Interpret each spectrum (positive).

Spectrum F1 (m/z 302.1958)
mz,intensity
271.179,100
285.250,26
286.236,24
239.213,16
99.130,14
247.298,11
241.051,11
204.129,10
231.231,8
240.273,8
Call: Ion formula probably C15H28NO5+. A better scan would help confirm this. Some main peaks are unassigned, so the spectrum may be mixed. Retention 4.2 min.

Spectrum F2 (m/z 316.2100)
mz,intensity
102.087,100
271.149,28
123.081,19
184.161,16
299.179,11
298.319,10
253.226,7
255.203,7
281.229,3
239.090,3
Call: Ion formula probably C16H30NO5+. A better scan would help confirm this. Some main peaks are unassigned, so the spectrum may be mixed. Retention 4.8 min.

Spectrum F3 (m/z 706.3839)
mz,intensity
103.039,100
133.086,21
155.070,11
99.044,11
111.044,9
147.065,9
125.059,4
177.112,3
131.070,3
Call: Candidate ion formulas, none certain: C30H60NO17+ (100% of fragment height). Top candidate: [M+NH4]+ of C30H56O17. Assuming C30H60NO17+: fragments: 155.070 C8H11O3+, 147.065 C6H11O4+, 133.086 C6H13O3+, 111.044 C6H7O2+, 103.039 C4H7O3+, 99.044 C5H7O2+. Retention 4.2 min.

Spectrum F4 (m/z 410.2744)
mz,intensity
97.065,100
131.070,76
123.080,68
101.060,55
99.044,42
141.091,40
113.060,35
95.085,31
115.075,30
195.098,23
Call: C19H40NO8+; most likely C19H36O8 as [M+NH4]+. No structure assigned. Confidence 0.89. Retention 4.1 min.
Assigned peaks: 95.085 = C7H11+; 97.065 = C6H9O+; 99.044 = C5H7O2+; 101.060 = C5H9O2+; 113.060 = C6H9O2+; 115.075 = C6H11O2+; 123.080 = C8H11O+; 131.070 = C6H11O3+; 141.091 = C8H13O2+

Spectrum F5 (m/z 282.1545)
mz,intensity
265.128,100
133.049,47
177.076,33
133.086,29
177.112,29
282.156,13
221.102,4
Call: [M+NH4]+ of C11H20O7; best candidate, uncertain: 1,3,6,9,12,15-hexaoxacycloheptadecan-2-one, O=C1OCCOCCOCCOCCOCCO1. Class: Organic carbonic acids and derivatives. Confidence 0.69. Retention 4.1 min.
Structure candidates for C11H20O7 [M+NH4]+, most likely first: 1,3,6,9,12,15-hexaoxacycloheptadecan-2-one, O=C1OCCOCCOCCOCCOCCO1 (0.69); 1,3,6,9,12,15-hexaoxacycloheptadecan-4-one, O=C1COCCOCCOCCOCCOCO1 (0.03); none of these (0.28)
Assigned peaks: 133.049 = C5H9O4+ loss of C6H15NO3; 133.086 = C6H13O3+ loss of C5H11NO4; 177.076 = C7H13O5+ loss of C4H11NO2; 177.112 = C8H17O4+ loss of C3H7NO3; 265.128 = C11H21O7+ loss of NH3; 282.156 = precursor

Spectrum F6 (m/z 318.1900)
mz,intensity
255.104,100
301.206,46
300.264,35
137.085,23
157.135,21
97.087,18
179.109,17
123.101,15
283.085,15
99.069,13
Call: Ion formula C15H28NO6+; adduct and structure open. A better scan would help confirm this. Some main peaks are unassigned, so the spectrum may be mixed. Retention 4.7 min.

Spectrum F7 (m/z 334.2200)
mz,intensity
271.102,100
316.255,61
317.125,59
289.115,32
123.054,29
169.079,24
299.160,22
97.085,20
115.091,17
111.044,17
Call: Small ions: 111.044 C6H7O2+. Retention 4.6 min.

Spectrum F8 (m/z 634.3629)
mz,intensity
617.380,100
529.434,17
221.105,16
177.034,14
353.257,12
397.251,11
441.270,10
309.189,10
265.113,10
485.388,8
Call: Ion formula C27H56NO15+; adduct and structure open. A better scan would help confirm this. Some main peaks are unassigned, so the spectrum may be mixed. Retention 4.6 min.

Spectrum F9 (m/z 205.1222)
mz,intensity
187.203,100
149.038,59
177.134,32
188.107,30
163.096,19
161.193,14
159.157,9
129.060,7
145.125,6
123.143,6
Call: Ion formula probably C13H17O2+. A better scan would help confirm this. Some main peaks are unassigned, so the spectrum may be mixed. Retention 4.1 min.

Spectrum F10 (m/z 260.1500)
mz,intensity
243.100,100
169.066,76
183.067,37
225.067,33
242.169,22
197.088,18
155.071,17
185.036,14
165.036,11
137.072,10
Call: Ion formula C12H22NO5+; adduct and structure open. A better scan would help confirm this. Some main peaks are unassigned, so the spectrum may be mixed. Retention 4.3 min.

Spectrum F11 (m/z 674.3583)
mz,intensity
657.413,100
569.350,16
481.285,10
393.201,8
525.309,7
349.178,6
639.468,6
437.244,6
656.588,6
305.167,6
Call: Ion formula C29H56NO16+; adduct and structure open. A better scan would help confirm this. Some main peaks are unassigned, so the spectrum may be mixed. Retention 4.5 min.

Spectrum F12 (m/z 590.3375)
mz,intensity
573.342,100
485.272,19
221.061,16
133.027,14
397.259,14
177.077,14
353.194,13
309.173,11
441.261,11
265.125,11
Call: Ion formula C25H52NO14+; adduct and structure open. A better scan would help confirm this. Some main peaks are unassigned, so the spectrum may be mixed. Retention 4.5 min.

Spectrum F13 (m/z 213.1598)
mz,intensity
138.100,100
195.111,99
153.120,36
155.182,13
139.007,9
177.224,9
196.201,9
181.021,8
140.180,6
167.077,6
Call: Ion formula probably C11H21N2O2+. A better scan would help confirm this. Some main peaks are unassigned, so the spectrum may be mixed. Retention 4.0 min.

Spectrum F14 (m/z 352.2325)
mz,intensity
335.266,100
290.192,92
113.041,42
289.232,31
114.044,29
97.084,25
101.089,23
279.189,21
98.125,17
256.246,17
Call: Ion formula C16H34NO7+; adduct and structure open. A better scan would help confirm this. Some main peaks are unassigned, so the spectrum may be mixed. Retention 4.2 min.

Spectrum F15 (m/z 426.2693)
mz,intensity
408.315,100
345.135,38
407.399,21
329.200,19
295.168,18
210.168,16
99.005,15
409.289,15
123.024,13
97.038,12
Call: Ion formula probably C19H40NO9+. A better scan would help confirm this. Some main peaks are unassigned, so the spectrum may be mixed. Retention 4.5 min.

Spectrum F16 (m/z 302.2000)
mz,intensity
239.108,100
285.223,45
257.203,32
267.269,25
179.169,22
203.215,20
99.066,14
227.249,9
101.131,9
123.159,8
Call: Small ions: 101.131 C7H17+, 99.066 C3H7N4+. Retention 4.4 min.

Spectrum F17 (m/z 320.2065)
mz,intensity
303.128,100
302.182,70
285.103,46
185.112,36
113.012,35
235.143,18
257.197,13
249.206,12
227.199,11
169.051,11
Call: Ion formula C15H30NO6+; adduct and structure open. A better scan would help confirm this. Some main peaks are unassigned, so the spectrum may be mixed. Retention 4.3 min.

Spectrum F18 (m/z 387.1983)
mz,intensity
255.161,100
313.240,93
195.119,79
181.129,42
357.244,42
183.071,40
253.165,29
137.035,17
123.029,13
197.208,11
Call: Ion formula probably C17H32NaO8+. A better scan would help confirm this. Some main peaks are unassigned, so the spectrum may be mixed. Retention 4.4 min.

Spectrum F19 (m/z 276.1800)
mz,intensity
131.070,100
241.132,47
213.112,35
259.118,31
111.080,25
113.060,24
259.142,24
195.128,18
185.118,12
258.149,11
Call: Ion formula probably C13H26NO5+. Confidence 0.51. Retention 4.8 min.
Assigned peaks: 111.080 = C7H11O+ loss of C6H15NO4; 113.060 = C6H9O2+ loss of C7H17NO3; 131.070 = C6H11O3+ loss of C7H15NO2; 185.118 = C10H17O3+ loss of C3H9NO2; 213.112 = C11H17O4+ loss of C2H9NO

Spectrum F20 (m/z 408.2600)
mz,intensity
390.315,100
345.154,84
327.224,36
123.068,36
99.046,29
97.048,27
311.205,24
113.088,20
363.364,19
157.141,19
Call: Ion formula probably C19H38NO8+. A better scan would help confirm this. Some main peaks are unassigned, so the spectrum may be mixed. Retention 4.6 min.

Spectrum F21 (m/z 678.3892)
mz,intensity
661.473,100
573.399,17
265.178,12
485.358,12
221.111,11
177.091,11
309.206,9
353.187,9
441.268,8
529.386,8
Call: Ion formula C29H60NO16+; adduct and structure open. A better scan would help confirm this. Some main peaks are unassigned, so the spectrum may be mixed. Retention 4.6 min.

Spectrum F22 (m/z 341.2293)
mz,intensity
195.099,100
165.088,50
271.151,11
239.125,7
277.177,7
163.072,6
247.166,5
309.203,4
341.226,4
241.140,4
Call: Unassigned. Retention 4.1 min.

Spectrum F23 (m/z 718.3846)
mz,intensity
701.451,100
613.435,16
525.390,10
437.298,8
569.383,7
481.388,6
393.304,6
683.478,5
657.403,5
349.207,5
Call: Ion formula probably C31H60NO17+. A better scan would help confirm this. Some main peaks are unassigned, so the spectrum may be mixed. Retention 4.5 min.

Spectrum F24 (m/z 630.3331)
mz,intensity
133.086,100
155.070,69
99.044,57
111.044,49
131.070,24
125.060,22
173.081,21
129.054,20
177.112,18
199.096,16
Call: Candidate ion formulas, none certain: C27H52NO15+ (100% of fragment height). Top candidate: [M+NH4]+ of C27H48O15. Assuming C27H52NO15+: fragments: 199.096 C10H15O4+, 177.112 C8H17O4+, 173.081 C8H13O4+, 155.070 C8H11O3+, 133.086 C6H13O3+, 131.070 C6H11O3+, 129.054 C6H9O3+, 125.060 C7H9O2+, 111.044 C6H7O2+, 99.044 C5H7O2+. Retention 4.5 min.

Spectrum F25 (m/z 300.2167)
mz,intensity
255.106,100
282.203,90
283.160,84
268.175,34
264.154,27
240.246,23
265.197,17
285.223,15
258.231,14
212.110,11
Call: Ion formula probably C16H30NO4+. Some main peaks are unassigned, so the spectrum may be mixed. Retention 4.2 min.

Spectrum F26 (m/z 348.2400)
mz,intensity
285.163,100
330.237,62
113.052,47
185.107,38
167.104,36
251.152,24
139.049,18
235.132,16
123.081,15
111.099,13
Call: Small ions: 139.049 C6H7N2O2+, 123.081 C8H11O+. Retention 4.4 min.

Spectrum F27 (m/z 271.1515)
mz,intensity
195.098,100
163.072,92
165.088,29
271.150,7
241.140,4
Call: Candidate ion formulas, none certain: C12H24NaO5+ (68% of fragment height). Retention 4.4 min.

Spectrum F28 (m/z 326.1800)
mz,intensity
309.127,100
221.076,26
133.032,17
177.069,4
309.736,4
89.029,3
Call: Ion formula C13H28NO8+; adduct and structure open. A better scan would help confirm this. Some main peaks are unassigned, so the spectrum may be mixed. Retention 4.1 min.

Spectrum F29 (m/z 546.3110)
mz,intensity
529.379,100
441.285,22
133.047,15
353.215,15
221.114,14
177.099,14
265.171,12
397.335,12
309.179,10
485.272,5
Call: Ion formula probably C23H48NO13+. A better scan would help confirm this. Some main peaks are unassigned, so the spectrum may be mixed. Retention 4.5 min.

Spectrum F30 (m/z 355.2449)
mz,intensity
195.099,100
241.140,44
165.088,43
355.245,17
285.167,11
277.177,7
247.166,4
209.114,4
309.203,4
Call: Candidate ion formulas, none certain: C18H36NaO5+ (94% of fragment height). Retention 4.7 min.

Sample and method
Organism or sample type: Homo sapiens
Acquired on: LTQ Orbitrap Velos
Preparation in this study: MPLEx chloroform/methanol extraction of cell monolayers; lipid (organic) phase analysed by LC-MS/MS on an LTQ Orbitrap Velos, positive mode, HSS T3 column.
Sample: method: lipidomics LC-MS/MS positive mode, HSS T3 column, LTQ Orbitrap Velos; treatment: icMERS-CoV infection; material: primary human airway epithelial cells; time: 0 h
Dataset: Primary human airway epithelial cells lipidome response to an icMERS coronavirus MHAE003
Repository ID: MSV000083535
